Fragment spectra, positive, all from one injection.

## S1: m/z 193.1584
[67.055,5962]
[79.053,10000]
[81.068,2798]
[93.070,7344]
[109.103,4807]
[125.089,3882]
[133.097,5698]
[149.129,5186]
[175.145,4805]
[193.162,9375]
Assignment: Ranked ion formulas (unconfirmed): C13H21O+, score 0.82. Assuming C13H21O+: main product ions: 109.103 C8H13+, 93.070 C7H9+, 79.053 C6H7+, 67.055 C5H7+. It comes off at 19.3 min.

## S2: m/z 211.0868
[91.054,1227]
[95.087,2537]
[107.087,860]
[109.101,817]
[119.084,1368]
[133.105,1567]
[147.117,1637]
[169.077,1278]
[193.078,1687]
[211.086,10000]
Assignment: Likely formula C13H10N2O ([M+H]+, ion C13H11N2O+). It comes off at 19.3 min.

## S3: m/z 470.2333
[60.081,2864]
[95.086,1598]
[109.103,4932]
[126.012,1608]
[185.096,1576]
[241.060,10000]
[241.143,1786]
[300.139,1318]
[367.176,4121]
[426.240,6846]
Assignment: Neutral losses: CO2 to 426.240. Fragments with one fitting formula: 95.086 C7H11+, 60.081 C3H10N+. It comes off at 19.4 min.

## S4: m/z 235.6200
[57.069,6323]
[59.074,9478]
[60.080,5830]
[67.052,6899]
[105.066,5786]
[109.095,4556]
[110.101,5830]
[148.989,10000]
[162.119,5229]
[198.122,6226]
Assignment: Unknown. It comes off at 19.4 min.

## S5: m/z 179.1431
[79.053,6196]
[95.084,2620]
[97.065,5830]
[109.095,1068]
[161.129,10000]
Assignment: Likely formula C12H18O ([M+H]+, ion C12H19O+). It comes off at 19.5 min.
Fragment ions: 79.053 C6H7+ (loss of C6H12O); 95.084 C7H11+ (loss of C5H8O); 97.065 C6H9O+ (loss of C6H10)
Structure candidates for C12H18O [M+H]+, most likely first: 0.28 Bicyclo[4.3.0]nonan-2-one, 8-isopropylidene-, CC(C)=C1CC2CCCC(=O)C2C1; 0.10 2-(cyclohexen-1-yl)cyclohexan-1-one, O=C1CCCCC1C1=CCCCC1; 0.09 tetracyclo[6.2.1.12,5.01,6]dodecan-10-ol, OC1CC2CC3C4CCC(C4)C13C2; 0.53 not listed

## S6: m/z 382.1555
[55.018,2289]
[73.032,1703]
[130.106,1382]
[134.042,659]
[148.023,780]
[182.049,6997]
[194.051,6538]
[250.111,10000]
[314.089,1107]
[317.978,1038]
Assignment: Ion formula probably C16H24N5O4S+. It comes off at 19.5 min.
Fragment ions: 55.018 C3H3O+; 250.111 C11H16N5S+ (loss of C5H8O4); 314.089 C11H16N5O4S+ (loss of C5H8)
Structure candidates for C16H23N5O4S [M+H]+, most likely first: 0.18 CSc1nc(NCC=C(C)C)c2ncn(C3OC(CO)C(O)C3O)c2n1; 0.14 C=C(C)CCNc1nc(SC)nc2c1ncn2C1OC(CO)C(O)C1O; 0.03 CSc1nc(NC=CC(C)C)c2ncn(C3OC(CO)C(O)C3O)c2n1; 0.65 not listed

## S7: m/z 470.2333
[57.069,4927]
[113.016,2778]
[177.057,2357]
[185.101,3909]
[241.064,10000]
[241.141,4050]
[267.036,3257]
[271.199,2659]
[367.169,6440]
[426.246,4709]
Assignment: Neutral losses: CO2 to 426.246. Fragments with one fitting formula: 57.069 C4H9+. It comes off at 19.8 min.

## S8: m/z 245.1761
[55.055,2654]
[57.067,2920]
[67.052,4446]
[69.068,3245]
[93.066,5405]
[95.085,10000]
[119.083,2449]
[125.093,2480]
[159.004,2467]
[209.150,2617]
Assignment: Likely formula C13H24O4 ([M+H]+, ion C13H25O4+). It comes off at 19.8 min.
Fragment ions: 55.055 C4H7+ (loss of C9H18O4); 67.052 C5H7+ (loss of C8H18O4); 69.068 C5H9+ (loss of C8H16O4); 95.085 C7H11+ (loss of C6H14O4)

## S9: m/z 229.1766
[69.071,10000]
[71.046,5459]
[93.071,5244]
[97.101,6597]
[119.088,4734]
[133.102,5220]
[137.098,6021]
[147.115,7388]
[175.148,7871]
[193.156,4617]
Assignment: Neutral losses: 2 H2O to 193.156. Fragments with one fitting formula: 69.071 C5H9+. It comes off at 19.9 min.

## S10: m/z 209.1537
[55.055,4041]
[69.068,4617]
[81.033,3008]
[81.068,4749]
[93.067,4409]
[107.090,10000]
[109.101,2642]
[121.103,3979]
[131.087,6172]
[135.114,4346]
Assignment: Ion formula C13H21O2+; adduct and structure open. Some main peaks are unassigned, so the spectrum may be mixed. It comes off at 19.9 min.

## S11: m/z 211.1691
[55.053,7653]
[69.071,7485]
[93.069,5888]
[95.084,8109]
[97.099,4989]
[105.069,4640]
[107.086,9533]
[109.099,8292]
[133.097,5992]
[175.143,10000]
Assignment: Ion formula C13H23O2+; adduct and structure open. It comes off at 19.9 min.
Fragment ions: 55.053 C4H7+ (loss of C9H16O2); 69.071 C5H9+ (loss of C8H14O2); 93.069 C7H9+ (loss of C6H14O2); 95.084 C7H11+ (loss of C6H12O2); 105.069 C8H9+ (loss of C5H14O2); 107.086 C8H11+ (loss of C5H12O2); 109.099 C8H13+ (loss of C5H10O2)

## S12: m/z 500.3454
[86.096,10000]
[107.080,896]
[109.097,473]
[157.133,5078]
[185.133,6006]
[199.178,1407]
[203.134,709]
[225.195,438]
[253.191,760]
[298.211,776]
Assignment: Likely formula C24H45N5O6 ([M+H]+, ion C24H46N5O6+). A better scan would help confirm this. It comes off at 20.0 min.
Fragment ions: 86.096 C5H12N+; 107.080 C3H11N2O2+; 157.133 C8H17N2O+; 185.133 C14H17+; 225.195 C13H25N2O+; 253.191 C14H25N2O2+

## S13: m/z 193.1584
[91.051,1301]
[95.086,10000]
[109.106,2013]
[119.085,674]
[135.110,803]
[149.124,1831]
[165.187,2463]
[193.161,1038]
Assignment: Ion formula probably C13H21O+. It comes off at 20.0 min.
Fragment ions: 95.086 C7H11+ (loss of C6H10O); 119.085 C9H11+ (loss of C4H10O)

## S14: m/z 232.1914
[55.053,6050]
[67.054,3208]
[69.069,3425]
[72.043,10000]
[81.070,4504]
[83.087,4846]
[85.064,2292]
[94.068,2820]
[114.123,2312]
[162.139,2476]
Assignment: Ion formula probably C12H26NO3+. It comes off at 20.0 min.
Fragment ions: 55.053 C4H7+ (loss of C8H19NO3); 67.054 C5H7+ (loss of C7H19NO3); 69.069 C5H9+ (loss of C7H17NO3); 72.043 C3H6NO+ (loss of C9H20O2); 81.070 C6H9+ (loss of C6H17NO3); 83.087 C6H11+ (loss of C6H15NO3); 85.064 C5H9O+ (loss of C7H17NO2)

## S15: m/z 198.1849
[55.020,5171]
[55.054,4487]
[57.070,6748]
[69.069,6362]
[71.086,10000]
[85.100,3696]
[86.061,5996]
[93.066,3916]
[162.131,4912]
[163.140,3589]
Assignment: Likely formula C12H23NO ([M+H]+, ion C12H24NO+). It comes off at 20.1 min.
Fragment ions: 55.020 C3H3O+ (loss of C9H21N); 55.054 C4H7+ (loss of C8H17NO); 57.070 C4H9+ (loss of C8H15NO); 69.069 C5H9+ (loss of C7H15NO); 71.086 C5H11+ (loss of C7H13NO); 85.100 C6H13+ (loss of C6H11NO); 86.061 C4H8NO+ (loss of C8H16)
Structure candidates for C12H23NO [M+H]+, most likely first: 0.34 Azacyclotridecan-2-one, O=C1CCCCCCCCCCCN1; 0.66 not listed

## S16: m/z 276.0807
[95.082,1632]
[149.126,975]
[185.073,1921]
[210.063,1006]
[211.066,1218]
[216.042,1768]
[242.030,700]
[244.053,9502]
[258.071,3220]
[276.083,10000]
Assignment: Likely Collismycin A, COc1cc(-c2ccccn2)nc(C=NO)c1SC (C13H13N3O2S, [M+H]+). It comes off at 20.1 min.
Fragment ions: 244.053 C12H10N3OS+ (loss of CH4O); 258.071 C13H12N3OS+ (loss of H2O)
Structure candidates for C13H13N3O2S [M+H]+, most likely first: 0.82 Collismycin A, COc1cc(-c2ccccn2)nc(C=NO)c1SC; 0.18 not listed

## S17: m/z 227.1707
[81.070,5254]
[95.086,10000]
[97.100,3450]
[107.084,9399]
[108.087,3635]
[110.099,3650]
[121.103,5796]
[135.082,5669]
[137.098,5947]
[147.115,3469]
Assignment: Unassigned. It comes off at 20.2 min.

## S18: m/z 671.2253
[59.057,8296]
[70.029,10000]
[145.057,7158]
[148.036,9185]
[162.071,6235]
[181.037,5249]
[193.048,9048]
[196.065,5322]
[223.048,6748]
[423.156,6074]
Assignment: Fragments with one fitting formula: 70.029 C3H4NO+. It comes off at 20.2 min.

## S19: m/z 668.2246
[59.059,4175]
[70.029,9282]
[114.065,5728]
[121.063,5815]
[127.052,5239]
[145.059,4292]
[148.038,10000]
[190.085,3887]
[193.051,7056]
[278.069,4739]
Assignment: Fragments with one fitting formula: 145.059 C5H9N2O3+, 70.029 C3H4NO+, 59.059 C2H7N2+. Ranked ion formulas (unconfirmed): C35H31N7NaO6+, score 0.16. It comes off at 20.2 min.

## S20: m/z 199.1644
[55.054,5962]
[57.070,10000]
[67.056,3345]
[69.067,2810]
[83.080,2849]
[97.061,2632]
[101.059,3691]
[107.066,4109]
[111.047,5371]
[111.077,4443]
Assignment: Unknown. It comes off at 20.3 min.

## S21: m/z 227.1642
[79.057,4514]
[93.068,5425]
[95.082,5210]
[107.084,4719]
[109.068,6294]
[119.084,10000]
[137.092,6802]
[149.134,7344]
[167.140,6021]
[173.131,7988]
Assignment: Ion formula C13H23O3+; adduct and structure open. Some main peaks are unassigned, so the spectrum may be mixed. It comes off at 20.3 min.

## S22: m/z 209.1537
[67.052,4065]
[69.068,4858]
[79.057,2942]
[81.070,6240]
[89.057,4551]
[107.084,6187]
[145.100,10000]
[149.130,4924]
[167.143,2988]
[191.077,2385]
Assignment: Likely formula C13H20O2 ([M+H]+, ion C13H21O2+). It comes off at 20.3 min.
Fragment ions: 69.068 C5H9+ (loss of C8H12O2); 81.070 C6H9+ (loss of C7H12O2); 107.084 C8H11+ (loss of C5H10O2); 145.100 C11H13+ (loss of C2H8O2); 167.143 C11H19O+ (loss of C2H2O)

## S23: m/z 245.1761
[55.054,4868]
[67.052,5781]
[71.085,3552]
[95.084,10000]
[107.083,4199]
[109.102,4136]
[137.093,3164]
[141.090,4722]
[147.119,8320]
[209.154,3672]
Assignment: Ion formula probably C13H25O4+. Some main peaks are unassigned, so the spectrum may be mixed. It comes off at 20.4 min.

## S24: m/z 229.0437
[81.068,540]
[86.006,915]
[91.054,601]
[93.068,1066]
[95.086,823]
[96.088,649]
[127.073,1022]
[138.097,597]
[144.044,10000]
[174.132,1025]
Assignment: Likely Indothiazinone, O=C(c1nccs1)c1c[nH]c2ccccc12 (C12H8N2OS, [M+H]+). It comes off at 20.5 min.
Fragment ions: 86.006 C3H4NS+ (loss of C9H5NO); 144.044 C9H6NO+ (loss of C3H3NS)
Structure candidates for C12H8N2OS [M+H]+, most likely first: 0.70 Indothiazinone, O=C(c1nccs1)c1c[nH]c2ccccc12; 0.30 not listed

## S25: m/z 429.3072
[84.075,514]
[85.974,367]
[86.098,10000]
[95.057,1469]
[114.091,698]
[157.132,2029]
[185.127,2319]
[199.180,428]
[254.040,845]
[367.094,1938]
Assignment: Ion formula probably C21H41N4O5+. A better scan would help confirm this. Some main peaks are unassigned, so the spectrum may be mixed. It comes off at 20.6 min.

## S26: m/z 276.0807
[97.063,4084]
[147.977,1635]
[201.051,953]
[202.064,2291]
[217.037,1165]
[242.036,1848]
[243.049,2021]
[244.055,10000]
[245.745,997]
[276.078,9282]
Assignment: Likely Collismycin A, COc1cc(-c2ccccn2)nc(C=NO)c1SC (C13H13N3O2S, [M+H]+). It comes off at 20.6 min.
Fragment ions: 242.036 C12H8N3OS+ (loss of CH6O); 244.055 C12H10N3OS+ (loss of CH4O); 276.078 C13H14N3O2S+ precursor
Structure candidates for C13H13N3O2S [M+H]+, most likely first: 0.83 Collismycin A, COc1cc(-c2ccccn2)nc(C=NO)c1SC; 0.17 not listed

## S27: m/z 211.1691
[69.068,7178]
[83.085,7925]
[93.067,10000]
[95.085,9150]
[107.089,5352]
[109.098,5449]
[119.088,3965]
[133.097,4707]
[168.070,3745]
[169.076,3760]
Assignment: Ion formula C13H23O2+; adduct and structure open. Some main peaks are unassigned, so the spectrum may be mixed. It comes off at 20.8 min.

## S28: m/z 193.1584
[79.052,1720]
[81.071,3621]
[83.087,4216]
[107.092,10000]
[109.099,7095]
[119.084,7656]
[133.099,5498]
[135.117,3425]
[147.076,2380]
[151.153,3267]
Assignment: Ion formula C13H21O+; adduct and structure open. Another ion of the same compound would help confirm this. It comes off at 20.9 min.
Fragment ions: 81.071 C6H9+ (loss of C7H12O); 83.087 C6H11+ (loss of C7H10O); 109.099 C8H13+ (loss of C5H8O); 119.084 C9H11+ (loss of C4H10O); 133.099 C10H13+ (loss of C3H8O); 135.117 C10H15+ (loss of C3H6O)

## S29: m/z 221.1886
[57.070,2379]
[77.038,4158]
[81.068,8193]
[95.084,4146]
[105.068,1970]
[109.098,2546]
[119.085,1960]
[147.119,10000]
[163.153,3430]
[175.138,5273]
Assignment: Ion formula C15H25O+; adduct and structure open. It comes off at 20.9 min.

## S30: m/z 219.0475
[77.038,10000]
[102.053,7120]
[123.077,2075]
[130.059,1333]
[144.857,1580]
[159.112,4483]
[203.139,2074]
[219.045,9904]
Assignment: [M+H]+ of C12H10O2S; best candidate, uncertain: Diphenylsulfone, O=S(=O)(c1ccccc1)c1ccccc1. It comes off at 21.0 min.

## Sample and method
Organism: Nocardia sp.
Acquired on: 6530A Q-TOF LC/MS
Study design: Extracts of environmental Streptomyces and Nocardia actinobacterial isolates from Mexico were profiled by LC-MS/MS for natural products discovery. The design is a survey of isolates without treatment groups.
Strain: CC227C
Latitude and longitude as deposited: 26.59 N, 102.03 W
Data set: Mexican Actinobacterial Isolates
Accession: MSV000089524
